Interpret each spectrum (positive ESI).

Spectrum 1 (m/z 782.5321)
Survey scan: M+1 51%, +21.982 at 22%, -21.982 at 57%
[184.0730, 1.00] [C5H15NO4P+]
[86.0966, 0.06] [C5H12N+]
[782.5358, 0.03] [precursor]
[185.0769, 0.03]
[123.1165, 0.03]
Call: Best ion formula, uncertain: C43H77NO9P+. tR 5.1 min. Collision energy 30.

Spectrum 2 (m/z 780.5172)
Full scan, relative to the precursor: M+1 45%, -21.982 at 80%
[184.0731, 1.00] [C5H15NO4P+]
[86.0963, 0.03]
[125.0002, 0.02]
[780.5239, 0.02] [precursor]
Call: Best ion formula, uncertain: C43H75NO9P+. This scan alone may not settle the call. Estimated probability 0.88. tR 5.1 min. Collision energy 30.

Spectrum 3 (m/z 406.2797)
[123.0797, 1.00] [C8H11O+]
[88.1123, 1.00] [C5H14N+]
[347.0461, 0.85]
[101.0594, 0.76] [C5H9O2+]
[121.1004, 0.75] [C9H13+]
[78.9896, 0.67]
[187.7850, 0.65]
Call: Best ion formula, uncertain: C20H40NO7+. This scan alone may not settle the call. Estimated probability 0.83. The spectrum may be mixed. tR 5.2 min. Collision energy 30.

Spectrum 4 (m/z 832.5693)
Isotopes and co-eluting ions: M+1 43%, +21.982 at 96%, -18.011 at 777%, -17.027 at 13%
[184.0732, 1.00] [C5H15NO4P+]
[185.0760, 0.02]
Call: Best ion formula, uncertain: C44H83NO11P+. Estimated probability 0.72. tR 5.2 min. Collision energy 30.

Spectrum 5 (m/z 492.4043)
[102.1276, 1.00] [C6H16N+]
[88.1117, 0.20] [C5H14N+]
[59.0604, 0.13]
[257.1302, 0.10]
[427.4369, 0.10]
[130.8774, 0.09]
Call: Best ion formula, uncertain: C30H54NO4+. Estimated probability 0.65. The spectrum may be mixed. tR 5.2 min. Collision energy 30.

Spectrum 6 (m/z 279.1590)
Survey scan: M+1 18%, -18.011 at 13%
[149.0231, 1.00] [C8H5O3+]
[57.0700, 0.05] [C4H9+]
[127.0233, 0.03]
[67.0980, 0.03]
[201.0133, 0.02]
Call: Ion C16H23O4+, likely [M+H]+ of C16H22O4; structure open. Likely class: Benzene and substituted derivatives. Estimated probability 0.76. tR 5.2 min. Collision energy 30.
Ranked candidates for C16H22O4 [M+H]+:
  Dibutyl phthalate, CCCCOC(=O)c1ccccc1C(=O)OCCCC: 0.28
  Diisobutyl phthalate, CC(C)COC(=O)c1ccccc1C(=O)OCC(C)C: 0.15
  Octyl hydrogen phthalate, CCCCCCCCOC(=O)c1ccccc1C(=O)O: 0.04
  not listed: 0.53

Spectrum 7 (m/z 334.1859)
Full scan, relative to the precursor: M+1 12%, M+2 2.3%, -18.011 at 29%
[97.0646, 1.00] [C6H9O+]
[113.0594, 0.99] [C6H9O2+]
[99.0440, 0.76] [C5H7O2+]
[101.0595, 0.75] [C5H9O2+]
[115.0752, 0.62] [C6H11O2+]
[111.0803, 0.59] [C7H11O+]
[127.0380, 0.42] [C6H7O3+]
[102.0892, 0.37]
[72.8751, 0.35]
[109.0643, 0.34] [C7H9O+]
Call: Ion C15H28NO7+, likely [M+NH4]+ of C15H24O7; structure open. Estimated probability 0.78. tR 5.2 min. Collision energy 30.

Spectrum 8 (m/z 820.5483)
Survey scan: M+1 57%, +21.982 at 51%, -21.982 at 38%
[184.0732, 1.00] [C5H15NO4P+]
[86.0963, 0.04] [C5H12N+]
[820.5465, 0.03] [precursor]
Call: Probably PC 38:7;O, C46H78NO9P, as [M+H]+. Estimated probability 0.89. tR 5.2 min. Collision energy 30.

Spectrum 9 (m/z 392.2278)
[149.0231, 1.00] [C8H5O3+]
[150.0264, 0.41]
[71.0853, 0.14] [C5H11+]
[167.0338, 0.12] [C8H7O4+]
[57.0698, 0.10] [C4H9+]
[168.0363, 0.07]
[88.1122, 0.03]
[72.0888, 0.03]
Call: Best ion formula, uncertain: C18H34NO8+. This ion alone may not settle the call. Estimated probability 0.66. The spectrum may be mixed. tR 5.2 min. Collision energy 30.

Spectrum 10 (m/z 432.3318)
[159.0653, 1.00] [C7H11O4+]
[88.1120, 0.72]
[355.2857, 0.66]
[119.0852, 0.20] [C9H11+]
[59.0607, 0.17]
[243.7494, 0.16]
[100.8960, 0.16]
[78.0754, 0.13]
Call: Ion formula C23H46NO6+; adduct and structure open. This scan alone may not settle the call. Estimated probability 0.96. The spectrum may be mixed. tR 5.2 min. Collision energy 30.

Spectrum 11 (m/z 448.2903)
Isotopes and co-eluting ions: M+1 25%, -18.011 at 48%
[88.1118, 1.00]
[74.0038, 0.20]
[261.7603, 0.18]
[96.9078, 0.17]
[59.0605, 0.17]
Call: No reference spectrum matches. Formula: undetermined. Small ions: 88.1118 C5H14N+, 59.0605 C2H7N2+. tR 5.2 min. Collision energy 30.

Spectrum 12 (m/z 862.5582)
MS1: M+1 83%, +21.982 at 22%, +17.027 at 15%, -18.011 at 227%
[184.0731, 1.00] [C5H15NO4P+]
[185.0769, 0.06]
[125.0004, 0.02]
Call: Best ion formula, uncertain: C48H81NO10P+. Estimated probability 0.82. tR 5.2 min. Collision energy 30.
Ranked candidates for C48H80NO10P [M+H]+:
  CCCCCC=CCC=CCC=CC=CC(=O)CCCC(=O)OC(COC(=O)CCCCCCCCc1oc(CCCCC)c(C)c1C)COP(=O)([O-])OCC[N+](C)(C)C: 0.04
  CCCCCC=CCC=CCC=CC=CC(=O)CCCC(=O)OC(COC(=O)CCCCCCCCCCc1oc(CCC)c(C)c1C)COP(=O)([O-])OCC[N+](C)(C)C: 0.04
  CCC=CC(O)CC=CC=CCC=CCC=CCCCC(=O)OC(COC(=O)CCCCCCCCc1oc(CCCCC)c(C)c1C)COP(=O)([O-])OCC[N+](C)(C)C: 0.03
  CCCCCC=CCC=CCC=CC=CC(=O)CCCC(=O)OCC(COP(=O)([O-])OCC[N+](C)(C)C)OC(=O)CCCCCCCCc1oc(CCCCC)c(C)c1C: 0.03
  not listed: 0.86

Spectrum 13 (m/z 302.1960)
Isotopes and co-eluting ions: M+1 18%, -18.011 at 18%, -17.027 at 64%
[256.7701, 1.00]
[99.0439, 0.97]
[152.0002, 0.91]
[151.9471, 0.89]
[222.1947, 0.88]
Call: Ion formula C15H28NO5+; adduct and structure open. This scan alone may not settle the call. Some main peaks are unassigned, so the spectrum may be mixed. tR 5.2 min. Collision energy 30.

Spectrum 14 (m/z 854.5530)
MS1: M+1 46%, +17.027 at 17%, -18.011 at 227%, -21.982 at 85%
[184.0731, 1.00] [C5H15NO4P+]
[185.0762, 0.04]
[854.5509, 0.03] [precursor]
[125.0000, 0.03]
[551.9151, 0.02]
[595.4547, 0.02]
[596.0598, 0.02]
Call: Best ion formula, uncertain: C46H81NO11P+. Estimated probability 0.72. tR 5.2 min. Collision energy 30.

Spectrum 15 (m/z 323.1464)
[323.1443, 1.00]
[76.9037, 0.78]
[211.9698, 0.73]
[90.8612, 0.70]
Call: Best ion formula, uncertain: C15H24NaO6+. This ion alone may not settle the call. Some main peaks are unassigned, so the spectrum may be mixed. The spectrum may be mixed. tR 5.2 min. Collision energy 30.

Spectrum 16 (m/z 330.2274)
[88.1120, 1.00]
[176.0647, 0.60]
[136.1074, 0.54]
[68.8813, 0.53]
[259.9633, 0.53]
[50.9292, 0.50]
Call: Ion formula C17H32NO5+; adduct and structure open. Some main peaks are unassigned, so the spectrum may be mixed. The spectrum may be mixed. tR 5.2 min. Collision energy 30.

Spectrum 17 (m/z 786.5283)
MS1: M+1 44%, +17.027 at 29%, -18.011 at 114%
[184.0731, 1.00] [C5H15NO4P+]
[88.1119, 0.36] [C5H14N+]
[185.0769, 0.06]
[754.0527, 0.04]
[582.9927, 0.03]
Call: Best ion formula, uncertain: C42H77NO10P+. Estimated probability 0.65. tR 5.2 min. Collision energy 30.

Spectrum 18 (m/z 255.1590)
[177.1274, 1.00] [C12H17O+]
[195.1374, 0.97] [C12H19O2+]
[111.0441, 0.95] [C6H7O2+]
[237.1856, 0.88]
[123.0807, 0.88] [C8H11O+]
[224.7535, 0.70]
Call: Best ion formula, uncertain: C14H23O4+. Estimated probability 0.79. The spectrum may be mixed. tR 5.2 min. Collision energy 30.

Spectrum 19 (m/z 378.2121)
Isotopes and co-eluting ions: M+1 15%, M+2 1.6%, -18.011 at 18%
[99.0440, 1.00] [C5H7O2+]
[97.0644, 0.79] [C6H9O+]
[113.0591, 0.59] [C6H9O2+]
[144.8228, 0.53]
[132.1502, 0.45]
[57.0335, 0.43] [C3H5O+]
[103.0719, 0.42]
Call: Ion C17H32NO8+, likely [M+NH4]+ of C17H28O8; structure open. This scan alone may not settle the call. Estimated probability 0.86. tR 5.2 min. Collision energy 30.
Ranked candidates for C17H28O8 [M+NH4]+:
  C(OCC(COCC1CO1)(COCC1CO1)COCC1CO1)C1CO1: 0.34
  CCC(=O)OCC(COC(=O)CC)(COC(=O)CC)COC(=O)CC: 0.05
  not listed: 0.61

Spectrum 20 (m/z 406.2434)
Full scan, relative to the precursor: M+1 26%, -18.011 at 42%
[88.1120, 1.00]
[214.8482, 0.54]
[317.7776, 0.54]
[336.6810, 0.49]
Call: Best ion formula, uncertain: C19H36NO8+. This scan alone may not settle the call. Some main peaks are unassigned, so the spectrum may be mixed. tR 5.2 min. Collision energy 30.

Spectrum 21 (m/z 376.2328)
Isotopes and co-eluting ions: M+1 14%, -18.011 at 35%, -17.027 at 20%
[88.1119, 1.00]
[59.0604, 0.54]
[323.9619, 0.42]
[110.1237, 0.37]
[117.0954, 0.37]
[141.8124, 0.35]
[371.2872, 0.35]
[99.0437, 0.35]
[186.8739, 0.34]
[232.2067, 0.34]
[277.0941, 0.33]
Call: Best ion formula, uncertain: C18H34NO7+. This scan alone may not settle the call. Some main peaks are unassigned, so the spectrum may be mixed. tR 5.2 min. Collision energy 30.

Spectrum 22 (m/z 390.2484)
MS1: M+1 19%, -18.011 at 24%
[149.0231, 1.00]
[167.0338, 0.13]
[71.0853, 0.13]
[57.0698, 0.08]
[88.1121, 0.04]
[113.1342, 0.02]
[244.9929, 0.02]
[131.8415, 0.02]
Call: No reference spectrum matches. Formula: undetermined. Small ions: 71.0853 C5H11+, 57.0698 C4H9+. tR 5.2 min. Collision energy 30.

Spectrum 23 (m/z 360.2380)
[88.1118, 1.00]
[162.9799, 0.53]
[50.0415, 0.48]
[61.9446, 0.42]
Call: Ion formula C18H34NO6+; adduct and structure open. This scan alone may not settle the call. Some main peaks are unassigned, so the spectrum may be mixed. The spectrum may be mixed. tR 5.2 min. Collision energy 30.

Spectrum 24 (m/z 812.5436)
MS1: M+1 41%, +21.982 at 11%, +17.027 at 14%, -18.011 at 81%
[184.0730, 1.00] [C5H15NO4P+]
[86.0963, 0.03]
[124.9999, 0.02]
Call: Best ion formula, uncertain: C44H79NO10P+. Estimated probability 0.70. tR 5.2 min. Collision energy 30.

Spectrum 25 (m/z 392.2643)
[149.0230, 1.00] [C8H5O3+]
[150.0264, 0.42]
[71.0853, 0.16] [C5H11+]
[57.0698, 0.13] [C4H9+]
[167.0336, 0.11] [C8H7O4+]
[168.0375, 0.04]
[88.1119, 0.04]
[72.0888, 0.03]
[58.0732, 0.03]
Call: Best ion formula, uncertain: C19H38NO7+. This ion alone may not settle the call. Estimated probability 0.67. The spectrum may be mixed. tR 5.2 min. Collision energy 30.

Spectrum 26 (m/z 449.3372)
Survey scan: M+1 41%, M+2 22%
[59.0603, 1.00] [C2H7N2+]
[88.1119, 0.26] [C5H14N+]
[263.9063, 0.21]
[60.0806, 0.19] [C3H10N+]
[277.1771, 0.17]
[282.2179, 0.16]
[70.8881, 0.15]
Call: Best ion formula, uncertain: C26H45N2O4+. This scan alone may not settle the call. Estimated probability 0.82. tR 5.2 min. Collision energy 30.

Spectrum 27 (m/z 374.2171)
[88.1121, 1.00] [C5H14N+]
[74.0965, 0.40] [C4H12N+]
[109.1015, 0.31] [C8H13+]
[156.8110, 0.29]
[138.8556, 0.28]
[74.0550, 0.26]
[51.9046, 0.24]
Call: Best ion formula, uncertain: C18H32NO7+. This scan alone may not settle the call. Estimated probability 0.69. The spectrum may be mixed. tR 5.2 min. Collision energy 30.

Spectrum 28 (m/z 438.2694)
[89.0591, 1.00] [C4H9O2+]
[133.0853, 0.69] [C6H13O3+]
[239.1488, 0.67] [C10H23O6+]
[89.0363, 0.62]
[287.2069, 0.55]
[159.9626, 0.54] [C4O7+•]
Call: Best ion formula, uncertain: C20H40NO9+. This ion alone may not settle the call. Estimated probability 0.54. The spectrum may be mixed. tR 5.2 min. Collision energy 30.

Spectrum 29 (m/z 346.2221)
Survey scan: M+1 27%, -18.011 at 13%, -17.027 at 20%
[88.1117, 1.00] [C5H14N+]
[127.9729, 0.79] [C4O5+•]
[330.6820, 0.77]
[104.1148, 0.75]
Call: Best ion formula, uncertain: C17H32NO6+. This scan alone may not settle the call. Estimated probability 0.88. tR 5.2 min. Collision energy 30.
Ranked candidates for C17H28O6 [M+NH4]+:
  CCCCCCCCCCC(C(=O)O)C1(C(=O)O)CCC(=O)O1: 0.21
  not listed: 0.79

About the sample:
Mass spectrometer: Thermo Orbitrap ID-X Tribrid
Study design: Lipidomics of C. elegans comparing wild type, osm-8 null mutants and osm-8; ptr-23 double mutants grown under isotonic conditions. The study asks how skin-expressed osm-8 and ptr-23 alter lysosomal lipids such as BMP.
Method: positive mode lipidomics, C18
Run type: pooled QC
Run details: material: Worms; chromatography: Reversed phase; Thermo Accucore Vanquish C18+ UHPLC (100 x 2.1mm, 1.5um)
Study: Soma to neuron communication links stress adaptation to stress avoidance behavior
